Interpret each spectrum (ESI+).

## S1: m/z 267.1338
267.1335:100[C13H19N2O4+ precursor] 152.0569:40 101.0599:34[C5H9O2+ loss of C8H10N2O2] 167.0817:29[C8H11N2O2+ loss of C5H8O2] 55.0547:23[C4H7+] 248.1390:23 137.0462:20 250.1069:17[C13H16NO4+ loss of NH3] 122.0716:14 202.1340:13 153.0410:11 150.0549:10[C8H8NO2+ loss of C5H11NO2] 222.0765:10[C11H12NO4+ loss of C2H7N] 248.1137:10 149.0708:10[C8H9N2O+ loss of C5H10O3] 200.1282:10[C10H18NO3+ loss of C3HNO] 87.0442:10[C4H7O2+ loss of C9H12N2O2] 189.1030:9[C11H13N2O+ loss of C2H6O3] 230.1283:9 182.1183:9[C10H16NO2+ loss of C3H3NO2] 83.0494:8[C5H7O+ loss of C8H12N2O3] 249.1228:8 123.0747:7 70.0653:7[C4H8N+ loss of C9H11NO4] 86.0964:7[C5H12N+ loss of C8H7NO4] 166.0862:7[C9H12NO2+ loss of C4H7NO2] 81.0336:7[C5H5O+ loss of C8H14N2O3] 151.0866:6[C8H11N2O+ loss of C5H8O3] 117.0546:6[C5H9O3+ loss of C8H10N2O] 84.0808:6[C5H10N+ loss of C8H9NO4] 99.0440:5[C5H7O2+ loss of C8H12N2O2] 73.0286:4[C3H5O2+ loss of C10H14N2O2] 59.0495:4[C3H7O+] 136.0619:4 136.0759:4[C8H10NO+ loss of C5H9NO3] 222.1122:4[C12H16NO3+ loss of CH3NO]
-> The ion is C13H19N2O4+. Another ion of the same compound would help confirm this. RT = 27 s

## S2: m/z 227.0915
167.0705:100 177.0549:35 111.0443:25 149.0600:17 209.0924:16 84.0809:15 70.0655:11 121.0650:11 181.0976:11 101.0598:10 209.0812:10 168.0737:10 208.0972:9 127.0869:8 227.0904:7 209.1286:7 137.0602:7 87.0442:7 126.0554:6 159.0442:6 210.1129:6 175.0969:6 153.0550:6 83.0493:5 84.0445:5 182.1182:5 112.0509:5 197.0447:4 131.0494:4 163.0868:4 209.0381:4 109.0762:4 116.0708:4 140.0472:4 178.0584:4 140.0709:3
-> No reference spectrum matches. No formula scored well. Losses from the precursor: C2H4O2 to 167.0705. Fragments with one fitting formula: 153.0550 C8H9O3+, 137.0602 C8H9O2+, 121.0650 C8H9O+, 111.0443 C6H7O2+, 101.0598 C5H9O2+, 87.0442 C4H7O2+, 84.0809 C5H10N+, 84.0445 C4H6NO+, 83.0493 C5H7O+, 70.0655 C4H8N+. RT = 27 s

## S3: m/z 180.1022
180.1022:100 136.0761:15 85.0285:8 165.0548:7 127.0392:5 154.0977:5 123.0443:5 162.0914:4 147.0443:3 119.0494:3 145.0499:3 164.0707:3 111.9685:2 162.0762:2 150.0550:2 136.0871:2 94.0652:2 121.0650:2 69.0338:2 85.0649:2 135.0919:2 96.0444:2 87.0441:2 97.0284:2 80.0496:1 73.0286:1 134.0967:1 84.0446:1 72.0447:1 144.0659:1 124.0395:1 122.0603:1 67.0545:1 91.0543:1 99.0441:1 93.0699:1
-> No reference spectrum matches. No formula scored well. Losses from the precursor: H2O to 162.0914. Fragments with one fitting formula: 136.0871 C7H10N3+, 136.0761 C8H10NO+, 135.0919 C8H11N2+, 134.0967 C9H12N+, 124.0395 C6H6NO2+, 123.0443 C7H7O2+, 122.0603 C7H8NO+, 121.0650 C8H9O+, 99.0441 C5H7O2+, 97.0284 C5H5O2+, 96.0444 C5H6NO+, 94.0652 C6H8N+, 93.0699 C7H9+, 91.0543 C7H7+, 87.0441 C4H7O2+, 85.0649 C5H9O+, 85.0285 C4H5O2+, 84.0446 C4H6NO+, 80.0496 C5H6N+, 73.0286 C3H5O2+, 72.0447 C3H6NO+, 69.0338 C4H5O+, 67.0545 C5H7+. RT = 28 s

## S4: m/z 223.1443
206.0926:100 223.1442:96[C12H19N2O2+ precursor] 123.0919:85[C7H11N2+ loss of C5H8O2] 101.0598:74[C5H9O2+ loss of C7H10N2] 112.0507:51 55.0547:40[C4H7+ loss of C8H12N2O2] 178.0865:22[C10H12NO2+ loss of C2H7N] 165.0548:20 164.0820:19 193.0724:18 137.0461:16 93.0700:16[C7H9+ loss of C5H10N2O2] 83.0493:15[C5H7O+ loss of C7H12N2O] 58.0656:12[C3H8N+ loss of C9H11NO2] 160.0758:11[C10H10NO+ loss of C2H9NO] 121.0651:10[C8H9O+ loss of C4H10N2O] 122.0601:10[C7H8NO+ loss of C5H11NO] 206.1291:8 87.0441:8[C4H7O2+ loss of C8H12N2] 119.0493:8[C8H7O+ loss of C4H12N2O] 59.0496:8[C3H7O+ loss of C9H12N2O] 207.1130:6[C11H15N2O2+ loss of CH4] 207.0962:6 88.0759:6[C4H10NO+ loss of C8H9NO] 155.9750:6 111.0443:6[C6H7O2+ loss of C6H12N2] 178.1227:5[C11H16NO+ loss of CH3NO] 79.0544:5[C6H7+ loss of C6H12N2O2] 124.0953:5 206.1180:5[C12H16NO2+ loss of NH3] 60.0812:5[C3H10N+ loss of C9H9NO2] 91.0542:4[C7H7+ loss of C5H12N2O2] 124.0396:4[C6H6NO2+ loss of C6H13N] 95.0492:4[C6H7O+ loss of C6H12N2O] 73.0287:4[C3H5O2+ loss of C9H14N2] 143.0342:4
-> The ion is C12H19N2O2+. RT = 28 s

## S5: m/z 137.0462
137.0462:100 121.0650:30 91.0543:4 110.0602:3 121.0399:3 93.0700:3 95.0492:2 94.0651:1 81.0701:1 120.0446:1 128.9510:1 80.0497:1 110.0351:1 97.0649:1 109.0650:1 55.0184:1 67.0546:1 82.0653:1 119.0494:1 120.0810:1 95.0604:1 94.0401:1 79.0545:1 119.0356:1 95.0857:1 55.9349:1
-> Ion C5H5N4O+, likely [M+H]+ of C5H4N4O; structure open. RT = 30 s

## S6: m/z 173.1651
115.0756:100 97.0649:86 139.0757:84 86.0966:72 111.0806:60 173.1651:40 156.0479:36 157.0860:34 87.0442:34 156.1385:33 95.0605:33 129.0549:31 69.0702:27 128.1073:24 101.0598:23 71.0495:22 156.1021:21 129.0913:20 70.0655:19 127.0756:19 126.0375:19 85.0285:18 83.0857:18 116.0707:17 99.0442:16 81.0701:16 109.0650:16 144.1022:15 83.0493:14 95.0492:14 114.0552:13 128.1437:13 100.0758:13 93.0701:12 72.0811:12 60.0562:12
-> Ion C9H21N2O+, likely [M+H]+ of C9H20N2O; structure open. Some main peaks are unassigned, so the spectrum may be mixed. RT = 30 s

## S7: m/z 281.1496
281.1494:100[C14H21N2O4+ precursor] 101.0599:50[C5H9O2+ loss of C9H12N2O2] 120.0811:37[C8H10N+ loss of C6H11NO4] 55.0548:28[C4H7+] 181.0975:27[C9H13N2O2+ loss of C5H8O2] 163.0867:23[C9H11N2O+ loss of C5H10O3] 137.0462:22 81.0338:17[C5H5O+] 169.0587:16 99.0442:14[C5H7O2+ loss of C9H14N2O2] 262.1074:13 264.1227:11[C14H18NO4+ loss of NH3] 166.0725:10 83.0493:10[C5H7O+ loss of C9H14N2O3] 254.0600:10 234.1127:10[C13H16NO3+ loss of CH5NO] 151.0482:10 192.1025:10[C11H14NO2+ loss of C3H7NO2] 166.0864:10[C9H12NO2+ loss of C5H9NO2] 70.0654:10[C4H8N+] 238.1071:9[C12H16NO4+ loss of C2H5N] 134.0966:9[C9H12N+ loss of C5H9NO4] 152.0320:8 87.0442:7[C4H7O2+ loss of C10H14N2O2] 246.0789:7 262.1286:7 236.0497:7 135.0917:7[C8H11N2+ loss of C6H10O4] 84.0809:6[C5H10N+ loss of C9H11NO4] 150.0551:6[C8H8NO2+ loss of C6H13NO2] 154.0864:6[C8H12NO2+ loss of C6H9NO2] 264.1588:6 72.0810:5[C4H10N+] 164.0703:5[C9H10NO2+ loss of C5H11NO2] 136.0760:5[C8H10NO+ loss of C6H11NO3] 264.1349:5
-> Ion C14H21N2O4+, likely [M+H]+ of C14H20N2O4; structure open. A better scan would help confirm this. RT = 32 s.
Ranked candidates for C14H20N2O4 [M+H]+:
- 13% Val-Tyr, CC(C)C(N)C(=O)NC(Cc1ccc(O)cc1)C(=O)O
- 6% Tyrosyl-Valine, CC(C)C(NC(=O)C(N)Cc1ccc(O)cc1)C(=O)O
- 81% not listed

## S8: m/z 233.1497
74.0603:100[C3H8NO+ loss of C7H13NO3] 132.1022:33[C6H14NO2+ loss of C4H7NO2] 187.1445:27[C9H19N2O2+ loss of CH2O2] 86.0966:27[C5H12N+ loss of C5H9NO4] 233.1496:17[C10H21N2O4+ precursor] 56.0500:8[C3H6N+ loss of C7H15NO4] 143.1183:8[C7H15N2O+ loss of C3H6O3] 216.1232:7[C10H18NO4+ loss of NH3] 172.0969:7[C8H14NO3+ loss of C2H7NO] 215.1392:6[C10H19N2O3+ loss of H2O] 156.1021:5[C8H14NO2+ loss of C2H7NO2] 101.0710:5[C4H9N2O+ loss of C6H12O3] 199.0970:5 100.0758:4[C5H10NO+ loss of C5H11NO3] 58.0656:4[C3H8N+ loss of C7H13NO4] 155.0706:4 144.1020:4 174.1130:3 84.0445:3 75.0637:3 135.0806:3 192.1235:3 142.1230:3 189.1241:3 81.0337:2 97.0649:2 133.1057:2 169.1337:2 126.0916:2 193.9307:2 188.1481:2 163.0756:2 190.1077:2 99.0441:2 112.0759:2
-> Ion C10H21N2O4+, likely [M+H]+ of C10H20N2O4; structure open. RT = 35 s.
Ranked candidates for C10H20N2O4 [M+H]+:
- 30% Threonylleucine, CC(C)CC(NC(=O)C(N)C(C)O)C(=O)O
- 10% Thr-Ile, CCC(C)C(NC(=O)C(N)C(C)O)C(=O)O
- 60% not listed

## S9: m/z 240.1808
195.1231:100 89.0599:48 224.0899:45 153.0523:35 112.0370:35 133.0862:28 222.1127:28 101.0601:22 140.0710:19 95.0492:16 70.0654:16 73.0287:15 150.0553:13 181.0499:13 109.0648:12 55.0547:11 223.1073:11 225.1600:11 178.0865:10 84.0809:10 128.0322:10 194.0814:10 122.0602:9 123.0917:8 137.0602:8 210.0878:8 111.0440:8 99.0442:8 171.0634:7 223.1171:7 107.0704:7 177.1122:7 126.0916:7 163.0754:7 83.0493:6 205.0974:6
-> The ion is C10H26NO5+. A better scan would help confirm this. RT = 36 s

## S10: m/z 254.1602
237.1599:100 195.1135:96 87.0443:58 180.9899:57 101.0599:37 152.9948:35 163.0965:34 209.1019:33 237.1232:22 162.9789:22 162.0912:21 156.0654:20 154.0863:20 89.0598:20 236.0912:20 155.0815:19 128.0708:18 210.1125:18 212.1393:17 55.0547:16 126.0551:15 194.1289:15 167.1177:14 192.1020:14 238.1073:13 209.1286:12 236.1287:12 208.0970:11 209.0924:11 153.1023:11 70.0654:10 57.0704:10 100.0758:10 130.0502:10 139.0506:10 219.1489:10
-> Tentative composition C10H24NO6+. This spectrum alone may not be enough to confirm it. RT = 37 s

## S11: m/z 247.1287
86.0966:100[C5H12N+ loss of C5H7NO5] 201.1238:83[C9H17N2O3+ loss of CH2O2] 116.0708:79[C5H10NO2+ loss of C5H9NO3] 132.1022:66[C6H14NO2+ loss of C4H5NO3] 184.0431:56 102.0373:53 88.0394:45[C3H6NO2+ loss of C7H13NO3] 230.0483:45 104.0529:45 141.1025:33[C7H13N2O+ loss of C3H6O4] 166.0864:33[C9H12NO2+ loss of CH7NO3] 212.0921:27[C10H14NO4+ loss of H2O + NH3] 187.1081:19[C8H15N2O3+ loss of C2H4O2] 56.0500:19[C3H6N+ loss of C7H13NO5] 247.1295:14[C10H19N2O5+ precursor] 156.1020:13[C8H14NO2+ loss of C2H5NO3] 184.0975:13[C9H14NO3+ loss of CH5NO2] 69.0701:12[C5H9+ loss of C5H10N2O5] 70.0654:11[C4H8N+ loss of C6H11NO5] 183.1131:11[C9H15N2O2+ loss of CH2O2 + H2O] 100.0758:10[C5H10NO+ loss of C5H9NO4] 229.1175:10 158.0272:10 110.0239:9[C5H4NO2+ loss of C5H15NO3] 98.0238:9[C4H4NO2+ loss of C6H15NO3] 231.0764:9 200.1288:8 124.0395:8[C6H6NO2+ loss of C4H13NO3] 202.1270:7 61.0111:6 167.0898:6 84.0809:6[C5H10N+ loss of C5H9NO5] 87.0553:6[C3H7N2O+ loss of C7H12O4] 117.0742:6 113.1075:5[C6H13N2+ loss of C4H6O5] 230.1028:5[C10H16NO5+ loss of NH3]
-> Tentatively Asp-Ile, CCC(C)C(NC(=O)C(N)CC(=O)O)C(=O)O or a related isomer (C10H18N2O5, [M+H]+). Likely class: Carboxylic acids and derivatives. RT = 37 s.
Ranked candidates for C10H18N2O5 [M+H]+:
- 60% Asp-Ile, CCC(C)C(NC(=O)C(N)CC(=O)O)C(=O)O
- 11% aspartylleucine, CC(C)CC(NC(=O)C(N)CC(=O)O)C(=O)O
- 29% not listed

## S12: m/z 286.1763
116.0708:100[C5H10NO2+ loss of C8H14N2O2] 143.1182:40[C7H15N2O+ loss of C6H9NO3] 72.0811:24[C4H10N+] 70.0654:13[C4H8N+] 171.1129:13[C8H15N2O2+ loss of C5H9NO2] 117.0741:4 144.1215:3 86.0966:3
-> Tentatively Ala-Val-Pro, CC(N)C(=O)NC(C(=O)N1CCCC1C(=O)O)C(C)C or a related isomer (C13H23N3O4, [M+H]+). RT = 38 s.
Ranked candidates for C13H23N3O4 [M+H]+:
- 32% Ala-Val-Pro, CC(N)C(=O)NC(C(=O)N1CCCC1C(=O)O)C(C)C
- 4% Val-Ala-Pro, CC(NC(=O)C(N)C(C)C)C(=O)N1CCCC1C(=O)O
- 4% CC(C)CC(N)C(=O)NCC(=O)N1CCCC1C(=O)O
- 60% not listed

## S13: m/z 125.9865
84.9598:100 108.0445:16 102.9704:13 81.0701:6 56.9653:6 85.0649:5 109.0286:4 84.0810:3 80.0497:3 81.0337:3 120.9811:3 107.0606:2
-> Reads as calcium adduct ion (CaC3H4NO2+). RT = 38 s

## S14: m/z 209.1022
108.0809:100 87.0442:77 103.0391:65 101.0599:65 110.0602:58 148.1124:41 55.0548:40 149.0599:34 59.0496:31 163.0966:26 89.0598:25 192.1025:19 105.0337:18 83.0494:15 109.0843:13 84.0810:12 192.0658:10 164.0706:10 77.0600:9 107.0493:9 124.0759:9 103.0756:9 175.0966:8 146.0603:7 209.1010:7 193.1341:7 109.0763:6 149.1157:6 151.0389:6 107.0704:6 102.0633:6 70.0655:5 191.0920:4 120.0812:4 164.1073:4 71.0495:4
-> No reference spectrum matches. No formula scored well. Losses from the precursor: CH2O2 to 163.0966. Fragments with one fitting formula: 163.0966 C7H15O4+, 124.0759 C7H10NO+, 110.0602 C6H8NO+, 109.0763 C6H9N2+, 108.0809 C7H10N+, 107.0704 C4H11O3+, 103.0756 C5H11O2+, 103.0391 C4H7O3+, 101.0599 C5H9O2+, 89.0598 C4H9O2+, 87.0442 C4H7O2+, 84.0810 C5H10N+, 77.0600 C3H9O2+, 59.0496 C3H7O+, 55.0548 C4H7+. RT = 38 s

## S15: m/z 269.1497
269.1497:100[C13H21N2O4+ precursor] 169.0974:22[C8H13N2O2+ loss of C5H8O2] 69.0451:14[C3H5N2+] 101.0599:11[C5H9O2+ loss of C8H12N2O2] 55.0548:7[C4H7+] 127.0392:6[C6H7O3+ loss of C7H14N2O] 179.1546:5[C11H19N2+ loss of C2H2O4] 83.0493:4[C5H7O+ loss of C8H14N2O3] 168.0657:4[C8H10NO3+ loss of C5H11NO] 123.0920:3[C7H11N2+ loss of C6H10O4] 126.0917:2[C7H12NO+ loss of C6H9NO3] 170.1005:2 207.1131:2[C11H15N2O2+ loss of C2H6O2] 113.9639:2 140.0710:1[C7H10NO2+ loss of C6H11NO2] 142.0864:1[C7H12NO2+ loss of C6H9NO2] 70.0655:1[C4H8N+ loss of C9H13NO4] 84.0810:1[C5H10N+ loss of C8H11NO4] 59.0496:1[C3H7O+] 169.0693:1 165.0548:1[C9H9O3+ loss of C4H12N2O] 130.0866:1[C6H12NO2+ loss of C7H9NO2] 252.0864:1 121.0650:1[C8H9O+ loss of C5H12N2O3] 181.0976:1[C9H13N2O2+ loss of C4H8O2] 252.1229:1[C13H18NO4+ loss of NH3] 156.0270:1 87.0444:1 151.0867:1 211.1077:1 81.0337:1 179.0704:1 224.0917:1 167.0704:1 109.0647:1 121.0764:1
-> Ion C13H21N2O4+, likely [M+H]+ of C13H20N2O4; structure open. A better scan would help confirm this. RT = 38 s

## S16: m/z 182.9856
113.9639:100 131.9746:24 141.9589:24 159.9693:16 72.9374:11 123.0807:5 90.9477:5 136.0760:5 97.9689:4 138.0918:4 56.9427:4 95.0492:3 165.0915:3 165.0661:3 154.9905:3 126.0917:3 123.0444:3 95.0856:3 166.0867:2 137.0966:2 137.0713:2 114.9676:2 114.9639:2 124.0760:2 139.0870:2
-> Likely inorganic or metal-containing ion. RT = 39 s

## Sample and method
Species: Homo sapiens
MS platform: Q Exactive
Study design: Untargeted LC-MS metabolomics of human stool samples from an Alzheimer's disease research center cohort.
Material: stool
Study: U19 Stanford ADRC Samples
